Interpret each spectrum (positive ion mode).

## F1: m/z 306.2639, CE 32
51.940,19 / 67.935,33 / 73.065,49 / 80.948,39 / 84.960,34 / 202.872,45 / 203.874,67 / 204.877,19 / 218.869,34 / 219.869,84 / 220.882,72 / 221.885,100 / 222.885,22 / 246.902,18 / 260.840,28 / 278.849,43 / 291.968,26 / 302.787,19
Ion formula C16H36NO4+; adduct and structure open. This ion alone may not settle the call. Some main peaks are unassigned, so the spectrum may be mixed. Observed at 14.2 min.

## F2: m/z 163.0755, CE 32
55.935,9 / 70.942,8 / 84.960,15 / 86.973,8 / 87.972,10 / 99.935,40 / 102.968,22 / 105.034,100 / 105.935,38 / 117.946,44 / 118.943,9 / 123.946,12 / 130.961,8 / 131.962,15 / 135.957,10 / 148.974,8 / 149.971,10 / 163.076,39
Ion formula C10H11O2+; adduct and structure open. Possibly formed in the source. Some main peaks are unassigned, so the spectrum may be mixed. The spectrum may be mixed. Observed at 14.2 min.

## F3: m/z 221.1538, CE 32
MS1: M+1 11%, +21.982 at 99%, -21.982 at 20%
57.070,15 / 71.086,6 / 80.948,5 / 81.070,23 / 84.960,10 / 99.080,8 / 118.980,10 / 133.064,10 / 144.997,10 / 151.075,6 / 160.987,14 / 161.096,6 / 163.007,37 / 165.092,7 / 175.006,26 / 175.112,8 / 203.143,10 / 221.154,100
Likely formula C14H20O2 ([M+H]+, ion C14H21O2+). Observed at 14.2 min.

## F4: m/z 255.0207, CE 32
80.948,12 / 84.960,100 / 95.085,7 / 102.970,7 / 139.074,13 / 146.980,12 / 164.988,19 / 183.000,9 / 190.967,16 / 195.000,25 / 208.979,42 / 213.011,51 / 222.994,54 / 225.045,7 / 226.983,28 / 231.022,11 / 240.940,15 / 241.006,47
Reads as calcium adduct ion (CaC6H15O6S+). The spectrum may be mixed. Observed at 14.2 min.

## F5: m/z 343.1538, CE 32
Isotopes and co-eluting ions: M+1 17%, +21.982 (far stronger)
69.071,7 / 105.034,55 (C7H5O+) / 113.961,7 / 163.076,100 (C10H11O2+) / 240.233,23 / 315.883,8
Tentatively Di(propylene glycol) dibenzoate, CC(COCC(C)OC(=O)c1ccccc1)OC(=O)c1ccccc1 (C20H22O5, [M+H]+). Class: Benzene and substituted derivatives. Observed at 14.2 min.
Ranked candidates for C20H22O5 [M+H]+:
- 59% Di(propylene glycol) dibenzoate, CC(COCC(C)OC(=O)c1ccccc1)OC(=O)c1ccccc1
- 11% 2-(2-benzoyloxypropoxy)propyl benzoate, CC(COC(=O)c1ccccc1)OCC(C)OC(=O)c1ccccc1
- 10% 3-(3-benzoyloxypropoxy)propyl benzoate, O=C(OCCCOCCCOC(=O)c1ccccc1)c1ccccc1
- 9% 2-(1-benzoyloxypropan-2-yloxy)propyl benzoate, CC(COC(=O)c1ccccc1)OC(C)COC(=O)c1ccccc1
- 11% something else

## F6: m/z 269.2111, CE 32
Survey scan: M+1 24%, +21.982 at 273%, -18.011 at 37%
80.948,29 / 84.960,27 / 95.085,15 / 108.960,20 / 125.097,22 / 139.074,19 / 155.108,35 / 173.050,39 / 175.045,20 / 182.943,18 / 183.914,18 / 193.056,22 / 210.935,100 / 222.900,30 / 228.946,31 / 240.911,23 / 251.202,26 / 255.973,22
Ion formula C16H29O3+; adduct and structure open. This scan alone may not settle the call. Some main peaks are unassigned, so the spectrum may be mixed. Observed at 14.2 min.

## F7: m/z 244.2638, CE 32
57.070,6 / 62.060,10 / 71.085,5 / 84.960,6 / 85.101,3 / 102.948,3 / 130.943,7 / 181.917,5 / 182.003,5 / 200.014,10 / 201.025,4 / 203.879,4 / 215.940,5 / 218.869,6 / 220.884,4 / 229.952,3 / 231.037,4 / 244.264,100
Likely formula C15H33NO ([M+H]+, ion C15H34NO+). The spectrum may be mixed. Observed at 14.2 min.

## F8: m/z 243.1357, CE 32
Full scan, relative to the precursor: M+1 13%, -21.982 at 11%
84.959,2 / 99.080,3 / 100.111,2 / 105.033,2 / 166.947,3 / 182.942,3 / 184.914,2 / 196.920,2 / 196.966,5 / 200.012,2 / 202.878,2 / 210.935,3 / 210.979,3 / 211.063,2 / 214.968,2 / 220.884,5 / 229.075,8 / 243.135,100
Ion formula C14H20NaO2+; adduct and structure open. This ion alone may not settle the call. Observed at 14.2 min.

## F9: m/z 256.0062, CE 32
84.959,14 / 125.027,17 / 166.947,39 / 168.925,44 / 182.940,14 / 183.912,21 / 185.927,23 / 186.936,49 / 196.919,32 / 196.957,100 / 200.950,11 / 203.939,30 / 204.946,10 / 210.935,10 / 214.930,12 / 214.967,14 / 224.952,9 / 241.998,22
Reads as inorganic or metal-containing ion. The spectrum may be mixed. Observed at 14.2 min.

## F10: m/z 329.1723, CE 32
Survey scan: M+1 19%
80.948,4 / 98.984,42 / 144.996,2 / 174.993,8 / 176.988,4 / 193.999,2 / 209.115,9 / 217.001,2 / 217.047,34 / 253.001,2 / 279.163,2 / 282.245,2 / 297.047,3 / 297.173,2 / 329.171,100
Ranked ion formulas (unconfirmed): C13H30O7P+, score 0.27; C18H26NaO4+, score 0.10. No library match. Observed at 14.2 min.

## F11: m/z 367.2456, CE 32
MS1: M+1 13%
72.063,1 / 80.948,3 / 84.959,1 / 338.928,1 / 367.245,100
Ion formula C19H36NaO5+; adduct and structure open. This ion alone may not settle the call. Observed at 14.2 min.

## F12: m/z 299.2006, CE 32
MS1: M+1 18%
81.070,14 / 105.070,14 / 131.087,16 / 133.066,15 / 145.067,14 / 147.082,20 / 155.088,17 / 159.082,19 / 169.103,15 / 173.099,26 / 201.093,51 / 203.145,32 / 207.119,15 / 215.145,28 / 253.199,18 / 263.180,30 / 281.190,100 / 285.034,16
Mass differences fit H2O to 281.190, 2 H2O to 263.180. Fragments with one fitting formula: 105.070 C8H9+, 81.070 C6H9+. No formula scored well. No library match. Observed at 14.2 min.

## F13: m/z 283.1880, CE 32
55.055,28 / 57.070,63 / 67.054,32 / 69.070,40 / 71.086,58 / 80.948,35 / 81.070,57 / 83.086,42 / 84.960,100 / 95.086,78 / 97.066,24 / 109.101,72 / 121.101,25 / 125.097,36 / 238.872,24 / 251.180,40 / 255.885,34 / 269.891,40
Fragments with one fitting formula: 83.086 C6H11+, 81.070 C6H9+, 71.086 C5H11+, 69.070 C5H9+, 67.054 C5H7+, 57.070 C4H9+, 55.055 C4H7+. No formula scored well. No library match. The spectrum may be mixed. Observed at 14.2 min.

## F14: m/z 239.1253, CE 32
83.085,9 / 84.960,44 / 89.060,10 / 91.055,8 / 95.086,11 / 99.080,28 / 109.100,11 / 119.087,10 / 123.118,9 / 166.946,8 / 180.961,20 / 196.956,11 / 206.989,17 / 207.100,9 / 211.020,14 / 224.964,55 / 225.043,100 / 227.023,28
Reads as metal adduct ion. The spectrum may be mixed. Observed at 14.2 min.

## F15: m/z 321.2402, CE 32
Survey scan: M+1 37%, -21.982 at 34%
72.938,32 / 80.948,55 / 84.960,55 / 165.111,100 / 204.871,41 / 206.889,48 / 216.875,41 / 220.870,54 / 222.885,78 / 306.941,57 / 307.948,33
Ion formula C18H34NaO3+; adduct and structure open. This ion alone may not settle the call. Observed at 14.2 min.

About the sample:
Organism: Homo sapiens
Acquired on: Thermo Q Exactive HF-X Orbitrap
Study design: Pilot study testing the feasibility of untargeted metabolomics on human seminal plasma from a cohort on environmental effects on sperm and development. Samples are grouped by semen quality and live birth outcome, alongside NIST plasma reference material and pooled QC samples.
Clinical group: low semen quality
Birth outcome: Not-live birth
Material: seminal plasma
Sample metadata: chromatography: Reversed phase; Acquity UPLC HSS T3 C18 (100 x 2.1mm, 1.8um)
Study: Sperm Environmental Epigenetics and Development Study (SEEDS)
